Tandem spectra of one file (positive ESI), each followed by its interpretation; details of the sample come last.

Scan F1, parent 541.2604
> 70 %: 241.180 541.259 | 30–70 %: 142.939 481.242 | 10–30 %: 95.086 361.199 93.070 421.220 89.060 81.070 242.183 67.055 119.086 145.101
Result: Mass differences fit C6H12O6 to 361.199. Low-mass fragments fit 145.101 C11H13+, 119.086 C9H11+, 95.086 C7H11+, 93.070 C7H9+, 89.060 C4H9O2+, 81.070 C6H9+, 67.055 C5H7+. Eluted at 306 s.

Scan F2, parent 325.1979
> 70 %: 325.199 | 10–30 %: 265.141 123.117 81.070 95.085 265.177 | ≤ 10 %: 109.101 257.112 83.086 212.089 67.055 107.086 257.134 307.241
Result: Mass differences fit C2H4O2 to 265.177. Low-mass fragments fit 123.117 C9H15+, 109.101 C8H13+, 107.086 C8H11+, 95.085 C7H11+, 83.086 C6H11+, 81.070 C6H9+, 67.055 C5H7+. Eluted at 306 s.

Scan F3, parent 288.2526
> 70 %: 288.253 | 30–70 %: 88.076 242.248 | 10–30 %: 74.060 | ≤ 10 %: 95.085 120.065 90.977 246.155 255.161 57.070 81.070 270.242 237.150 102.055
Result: Likely formula C16H33NO3 ([M+H]+, ion C16H34NO3+). (p = 0.93). Eluted at 307 s.
Fragment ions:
  57.070 = C4H9+
  74.060 = C3H8NO+
  81.070 = C6H9+
  88.076 = C4H10NO+
  95.085 = C7H11+ (C9H23NO3 lost)
  102.055 = C4H8NO2+ (C12H26O lost)
  120.065 = C4H10NO3+ (C12H24 lost)
  242.248 = C15H32NO+ (CH2O2 lost)
  270.242 = C16H32NO2+ (H2O lost)
  288.253 = precursor
Structure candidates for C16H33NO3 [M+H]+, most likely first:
  2-[dodecyl(2-hydroxyethyl)amino]acetic acid, CCCCCCCCCCCCN(CCO)CC(=O)O (0.25)
  other (0.75)

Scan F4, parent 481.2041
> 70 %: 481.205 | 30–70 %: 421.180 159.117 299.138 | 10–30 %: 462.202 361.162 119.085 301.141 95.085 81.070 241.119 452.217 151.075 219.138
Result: Mass differences fit C6H12O6 to 301.141. Low-mass fragments fit 159.117 C12H15+, 119.085 C9H11+, 95.085 C7H11+, 81.070 C6H9+. Eluted at 308 s.

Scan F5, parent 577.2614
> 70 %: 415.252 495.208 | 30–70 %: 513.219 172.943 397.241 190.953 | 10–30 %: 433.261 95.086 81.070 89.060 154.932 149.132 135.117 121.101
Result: Low-mass fragments fit 149.132 C11H17+, 135.117 C10H15+, 121.101 C9H13+, 95.086 C7H11+, 89.060 C4H9O2+, 81.070 C6H9+. Eluted at 308 s.

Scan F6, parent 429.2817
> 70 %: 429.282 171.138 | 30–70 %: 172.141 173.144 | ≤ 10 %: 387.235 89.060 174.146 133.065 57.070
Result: Tentative composition C21H42NaO7+. Another ion of the same compound would help confirm this. Eluted at 308 s.

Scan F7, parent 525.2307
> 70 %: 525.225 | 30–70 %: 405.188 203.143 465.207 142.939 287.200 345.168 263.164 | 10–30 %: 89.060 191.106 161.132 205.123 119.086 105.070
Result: Candidate ion formulas, none certain: C21H37N2O13+ (90% of fragment height). Mass differences fit C6H12O6 to 345.168. Low-mass fragments fit 161.132 C12H17+, 119.086 C9H11+, 105.070 C8H9+, 89.060 C4H9O2+. Eluted at 308 s.

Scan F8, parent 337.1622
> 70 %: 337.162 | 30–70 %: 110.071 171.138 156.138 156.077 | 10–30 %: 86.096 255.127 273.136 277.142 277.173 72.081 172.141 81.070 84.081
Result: Mass differences fit C2H4O2 to 277.142. Low-mass fragments fit 171.138 C10H19O2+, 156.138 C9H18NO+, 156.077 C6H10N3O2+, 110.071 C5H8N3+, 86.096 C5H12N+, 84.081 C5H10N+, 81.070 C6H9+, 72.081 C4H10N+. Eluted at 309 s.

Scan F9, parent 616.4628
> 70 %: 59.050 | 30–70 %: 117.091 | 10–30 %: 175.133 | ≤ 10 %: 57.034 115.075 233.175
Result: [M+NH4]+ of C30H62O11, probably PPG (10), CC(O)COC(C)COC(C)COC(C)COC(C)COC(C)COC(C)COC(C)COC(C)COC(C)CO. (p = 0.81). Eluted at 310 s.
Fragment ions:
  57.034 = C3H5O+
  59.050 = C3H7O+
  115.075 = C6H11O2+
  117.091 = C6H13O2+
  175.133 = C9H19O3+
  233.175 = C12H25O4+
Structure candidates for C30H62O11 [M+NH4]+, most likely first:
  PPG (10), CC(O)COC(C)COC(C)COC(C)COC(C)COC(C)COC(C)COC(C)COC(C)COC(C)CO (0.81)
  CC(O)COC(C)COC(C)COC(C)COC(C)COCC(C)OCC(C)OCC(C)OCC(C)OCC(C)O (0.06)
  other (0.13)

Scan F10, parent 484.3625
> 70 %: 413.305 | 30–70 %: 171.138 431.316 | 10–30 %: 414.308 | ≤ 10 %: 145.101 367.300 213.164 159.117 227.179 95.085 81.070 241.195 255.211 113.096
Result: Likely formula C27H46O6 ([M+NH4]+, ion C27H50NO6+). Class: Steroids and steroid derivatives. (p = 0.96). Eluted at 311 s.
Fragment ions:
  81.070 = C6H9+
  95.085 = C7H11+
  113.096 = C7H13O+
  145.101 = C11H13+
  159.117 = C12H15+
  171.138 = C10H19O2+
  213.164 = C16H21+
  227.179 = C17H23+
  241.195 = C18H25+
  255.211 = C19H27+
  367.300 = C26H39O+ (CH11NO5 lost)
  413.305 = C27H41O3+ (H9NO3 lost)
  431.316 = C27H43O4+ (2 H2O + NH3 lost)
Structure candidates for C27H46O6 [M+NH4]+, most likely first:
  CC(CCC(O)C(C)C(=O)O)C1CCC2C3C(O)CC4CC(O)CCC4(C)C3CC(O)C12C (0.12)
  CC(CCCC(C)(O)C(=O)O)C1CCC2C3C(O)CC4CC(O)CCC4(C)C3CC(O)C12C (0.06)
  CC(CCC(O)C(C)C1C(O)CC2C3C(O)CC4CC(O)CCC4(C)C3CCC21C)C(=O)O (0.03)
  other (0.79)

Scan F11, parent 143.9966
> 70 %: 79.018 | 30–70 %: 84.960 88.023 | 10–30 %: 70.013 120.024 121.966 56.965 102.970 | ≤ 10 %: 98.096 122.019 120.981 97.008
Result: Low-mass fragments fit 79.018 C5H3O+. Eluted at 312 s.

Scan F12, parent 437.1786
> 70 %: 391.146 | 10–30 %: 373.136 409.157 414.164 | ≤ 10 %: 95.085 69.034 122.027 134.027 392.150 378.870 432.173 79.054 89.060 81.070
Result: Low-mass fragments fit 95.085 C7H11+, 69.034 C4H5O+. Eluted at 312 s.

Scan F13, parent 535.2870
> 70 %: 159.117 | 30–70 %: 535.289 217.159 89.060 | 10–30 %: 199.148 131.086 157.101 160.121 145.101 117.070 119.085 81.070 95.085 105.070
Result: Low-mass fragments fit 159.117 C12H15+, 157.101 C12H13+, 145.101 C11H13+, 131.086 C10H11+, 119.085 C9H11+, 117.070 C9H9+, 105.070 C8H9+, 95.085 C7H11+, 89.060 C4H9O2+, 81.070 C6H9+. Eluted at 313 s.

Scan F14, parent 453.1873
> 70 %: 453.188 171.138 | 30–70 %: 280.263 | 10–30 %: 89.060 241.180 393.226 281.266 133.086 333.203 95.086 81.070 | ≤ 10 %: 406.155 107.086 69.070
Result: Likely formula C24H30O7 ([M+Na]+, ion C24H30NaO7+). Another ion of the same compound would help confirm this. (p = 0.75). Eluted at 313 s.
Fragment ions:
  69.070 = C5H9+
  81.070 = C6H9+
  95.086 = C7H11+
  107.086 = C8H11+
  171.138 = C10H19O2+
  241.180 = C14H25O3+
  453.188 = precursor

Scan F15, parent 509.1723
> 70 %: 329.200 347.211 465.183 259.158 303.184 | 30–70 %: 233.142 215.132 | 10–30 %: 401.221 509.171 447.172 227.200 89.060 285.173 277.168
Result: Mass differences fit CO2 to 465.183. Low-mass fragments fit 89.060 C4H9O2+. Eluted at 314 s.

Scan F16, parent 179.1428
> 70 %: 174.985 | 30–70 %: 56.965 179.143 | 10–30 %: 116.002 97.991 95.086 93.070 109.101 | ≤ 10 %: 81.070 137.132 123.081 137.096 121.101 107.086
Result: Ion formula C12H19O+; adduct and structure open. Much of the strong signal is not assigned to this ion. Eluted at 315 s.

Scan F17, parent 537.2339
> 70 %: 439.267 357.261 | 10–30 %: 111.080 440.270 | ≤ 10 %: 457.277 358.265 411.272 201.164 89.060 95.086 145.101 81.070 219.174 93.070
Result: Likely formula C22H42O11S ([M+Na]+, ion C22H42NaO11S+). (p = 0.73). Eluted at 315 s.
Fragment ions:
  81.070 = C6H9+
  89.060 = C4H9O2+
  93.070 = C7H9+
  95.086 = C7H11+
  111.080 = C7H11O+
  145.101 = C11H13+
  201.164 = C15H21+
  219.174 = C15H23O+
  357.261 = C18H38NaO5+ (C4H4O6S lost)
  411.272 = C21H40NaO6+ (CH2O5S lost)
  439.267 = C22H40NaO7+ (H2O4S lost)
  457.277 = C22H42NaO8+ (SO3 lost)
Structure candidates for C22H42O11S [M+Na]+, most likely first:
  CCCCCCCCCCOCCOCCOCCOCCOC(=O)CC(C(=O)O)S(=O)(=O)O (in silico) (0.10)
  CCCCCCCCCCOCCOCCOCCOCCOC(=O)C(CC(=O)O)S(=O)(=O)O (in silico) (0.06)
  O=C(CC(C(=O)O)S(=O)(=O)O)OCCCCCCCCCCCCOCCOCCOCCO (0.04)
  other (0.80)

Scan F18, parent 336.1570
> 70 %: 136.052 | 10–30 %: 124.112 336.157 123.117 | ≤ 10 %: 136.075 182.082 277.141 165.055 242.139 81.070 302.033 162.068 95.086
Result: Tentative composition C15H27ClNO5+. (p = 0.50). Eluted at 316 s.
Fragment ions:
  81.070 = C6H9+
  95.086 = C7H11+
  123.117 = C9H15+
  124.112 = C8H14N+
  136.052 = C5H11ClNO+
  136.075 = C8H10NO+
  162.068 = C7H13ClNO+ (C8H14O4 lost)
  165.055 = C9H9O3+ (C6H18ClNO2 lost)
  182.082 = C9H12NO3+ (C6H15ClO2 lost)
  242.139 = C12H20NO4+ (C3H7ClO lost)
  336.157 = precursor
Structure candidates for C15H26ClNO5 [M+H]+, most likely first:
  CC1(C)CC(OC(=O)CCC(=O)O)CC(C)(C)N1OCCCl (in silico) (0.15)
  other (0.85)

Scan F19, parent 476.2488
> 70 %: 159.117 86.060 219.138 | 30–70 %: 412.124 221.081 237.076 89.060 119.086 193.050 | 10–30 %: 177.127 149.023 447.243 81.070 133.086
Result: Tentative composition C22H38NO10+. Another ion of the same compound would help confirm this. (p = 0.76). Eluted at 318 s.
Fragment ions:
  81.070 = C6H9+
  89.060 = C4H9O2+
  119.086 = C9H11+
  149.023 = C8H5O3+
  159.117 = C12H15+
  177.127 = C12H17O+
  193.050 = C10H9O4+
  219.138 = C14H19O2+
  221.081 = C12H13O4+
  237.076 = C12H13O5+

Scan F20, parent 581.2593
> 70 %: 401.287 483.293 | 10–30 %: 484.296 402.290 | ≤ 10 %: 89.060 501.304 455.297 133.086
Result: Tentative composition C24H46NaO12S+. (p = 0.74). Eluted at 318 s.
Fragment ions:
  89.060 = C4H9O2+
  401.287 = C20H42NaO6+ (C4H4O6S lost)
  455.297 = C23H44NaO7+ (CH2O5S lost)
  483.293 = C24H44NaO8+ (H2O4S lost)
  501.304 = C24H46NaO9+ (SO3 lost)

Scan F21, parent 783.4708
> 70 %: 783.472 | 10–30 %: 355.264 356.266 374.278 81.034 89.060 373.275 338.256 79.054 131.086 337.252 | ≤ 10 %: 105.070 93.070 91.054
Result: [M+Na]+ of C36H72O16; best candidate, uncertain: CCCCCCCC(=O)OCCOCCOCCOCCOCCOCCOCCOCCOCCOCCOCCOCCOCCOCCO. Another ion of the same compound would help confirm this. (p = 0.61). Eluted at 318 s.
Fragment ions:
  79.054 = C6H7+
  81.034 = C5H5O+
  89.060 = C4H9O2+
  91.054 = C7H7+
  93.070 = C7H9+
  105.070 = C8H9+
  131.086 = C10H11+
  337.252 = C24H33O+
  355.264 = C24H35O2+
  373.275 = C24H37O3+
  783.472 = precursor

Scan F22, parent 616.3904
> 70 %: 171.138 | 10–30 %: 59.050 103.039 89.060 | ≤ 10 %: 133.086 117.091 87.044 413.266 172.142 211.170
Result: [M+NH4]+ of C28H54O13, probably CCCCCCCC(=O)OCCOCCOCCOCCOCCOCCOCCOCCOCCOCC(=O)O. Class: Carboxylic acids and derivatives. (p = 0.74). Eluted at 319 s.
Fragment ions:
  59.050 = C3H7O+
  87.044 = C4H7O2+
  89.060 = C4H9O2+
  103.039 = C4H7O3+ (*CCOCC(=O)O)
  117.091 = C6H13O2+
  171.138 = C10H19O2+ (*CCOC(=O)CCCCCCC)
  211.170 = C13H23O2+
Structure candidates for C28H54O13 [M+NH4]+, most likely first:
  CCCCCCCC(=O)OCCOCCOCCOCCOCCOCCOCCOCCOCCOCC(=O)O (0.74)
  CCCCC(CC)C(=O)OCCOCCOCCOCCOCCOCCOCCOCCOCCOCC(=O)O (0.04)
  other (0.22)

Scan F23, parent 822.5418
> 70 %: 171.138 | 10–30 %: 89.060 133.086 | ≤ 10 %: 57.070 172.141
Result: [M+NH4]+ of C38H76O17, probably CCCCCCCC(=O)OCCOCCOCCOCCOCCOCCOCCOCCOCCOCCOCCOCCOCCOCCOCCO. (p = 0.73). Eluted at 319 s.
Fragment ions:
  57.070 = C4H9+ (*CCCC)
  89.060 = C4H9O2+ (*CCOCCO)
  171.138 = C10H19O2+ (*CCOC(=O)CCCCCCC)
Structure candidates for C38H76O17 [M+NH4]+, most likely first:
  CCCCCCCC(=O)OCCOCCOCCOCCOCCOCCOCCOCCOCCOCCOCCOCCOCCOCCOCCO (0.73)
  CCCCC(CC)C(=O)OCCOCCOCCOCCOCCOCCOCCOCCOCCOCCOCCOCCOCCOCCOCCO (0.04)
  other (0.23)

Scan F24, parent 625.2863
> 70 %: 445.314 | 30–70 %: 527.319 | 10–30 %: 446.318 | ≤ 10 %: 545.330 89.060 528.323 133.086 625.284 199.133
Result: Likely formula C26H50O13S ([M+Na]+, ion C26H50NaO13S+). Another ion of the same compound would help confirm this. (p = 0.89). Eluted at 320 s.
Fragment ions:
  89.060 = C4H9O2+
  199.133 = C11H19O3+
  445.314 = C22H46NaO7+ (C4H4O6S lost)
  527.319 = C26H48NaO9+ (H2O4S lost)
  545.330 = C26H50NaO10+ (SO3 lost)
  625.284 = precursor

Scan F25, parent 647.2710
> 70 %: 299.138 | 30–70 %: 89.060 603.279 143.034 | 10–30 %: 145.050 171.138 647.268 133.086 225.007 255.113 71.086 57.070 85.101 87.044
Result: Low-mass fragments fit 171.138 C10H19O2+, 145.050 C6H9O4+, 143.034 C6H7O4+, 89.060 C4H9O2+, 87.044 C4H7O2+, 85.101 C6H13+, 71.086 C5H11+, 57.070 C4H9+. Eluted at 321 s.

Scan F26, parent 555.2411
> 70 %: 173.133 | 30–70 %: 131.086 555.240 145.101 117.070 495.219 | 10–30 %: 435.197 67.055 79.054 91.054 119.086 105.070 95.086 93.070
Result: Likely formula C25H40O12 ([M+Na]+, ion C25H40NaO12+). Another ion of the same compound would help confirm this. (p = 0.73). Eluted at 321 s.
Fragment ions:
  67.055 = C5H7+
  79.054 = C6H7+
  91.054 = C7H7+
  93.070 = C7H9+
  95.086 = C7H11+
  105.070 = C8H9+
  117.070 = C9H9+
  119.086 = C9H11+
  131.086 = C10H11+
  145.101 = C11H13+
  173.133 = C13H17+
  435.197 = C21H32NaO8+ (C4H8O4 lost)
  495.219 = C23H36NaO10+ (C2H4O2 lost)
  555.240 = precursor

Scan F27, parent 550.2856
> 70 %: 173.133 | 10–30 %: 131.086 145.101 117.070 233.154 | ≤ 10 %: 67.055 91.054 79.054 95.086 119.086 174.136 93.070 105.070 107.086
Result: Likely formula C25H40O12 ([M+NH4]+, ion C25H44NO12+). (p = 0.79). Eluted at 321 s.
Fragment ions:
  67.055 = C5H7+
  79.054 = C6H7+
  91.054 = C7H7+
  93.070 = C7H9+
  95.086 = C7H11+
  105.070 = C8H9+
  107.086 = C8H11+
  117.070 = C9H9+
  119.086 = C9H11+
  131.086 = C10H11+
  145.101 = C11H13+
  173.133 = C13H17+
  233.154 = C15H21O2+

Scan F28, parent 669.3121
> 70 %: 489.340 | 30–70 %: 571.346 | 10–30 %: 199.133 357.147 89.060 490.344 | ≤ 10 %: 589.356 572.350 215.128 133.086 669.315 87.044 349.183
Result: Tentative composition C28H54NaO14S+. (p = 0.51). Eluted at 322 s.
Fragment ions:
  87.044 = C4H7O2+
  89.060 = C4H9O2+
  199.133 = C11H19O3+
  215.128 = C11H19O4+
  489.340 = C24H50NaO8+ (C4H4O6S lost)
  571.346 = C28H52NaO10+ (H2O4S lost)
  589.356 = C28H54NaO11+ (SO3 lost)
  669.315 = precursor

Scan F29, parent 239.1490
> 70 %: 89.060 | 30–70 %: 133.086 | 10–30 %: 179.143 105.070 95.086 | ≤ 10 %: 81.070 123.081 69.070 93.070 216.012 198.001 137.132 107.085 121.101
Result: [M+H]+ of C10H22O6, probably pentaethylene glycol, OCCOCCOCCOCCOCCO. (p = 0.79). Eluted at 322 s.
Fragment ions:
  69.070 = C5H9+ (C5H14O6 lost)
  81.070 = C6H9+ (C4H14O6 lost)
  89.060 = C4H9O2+ (*CCOCCO)
  93.070 = C7H9+ (C3H14O6 lost)
  95.086 = C7H11+ (C3H12O6 lost)
  105.070 = C8H9+ (C2H14O6 lost)
  107.085 = C8H11+ (C2H12O6 lost)
  121.101 = C9H13+ (CH10O6 lost)
  123.081 = C8H11O+ (C2H12O5 lost)
Structure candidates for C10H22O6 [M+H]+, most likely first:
  pentaethylene glycol, OCCOCCOCCOCCOCCO (0.79)
  other (0.21)

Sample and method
Source: Homo sapiens
MS platform: Q Exactive
Study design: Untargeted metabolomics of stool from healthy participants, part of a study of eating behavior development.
This injection: extract: ethanol-water (9:1); clinical group: healthy; material: stool; method: C18 RP-UHPLC, Q Exactive, positive mode
Data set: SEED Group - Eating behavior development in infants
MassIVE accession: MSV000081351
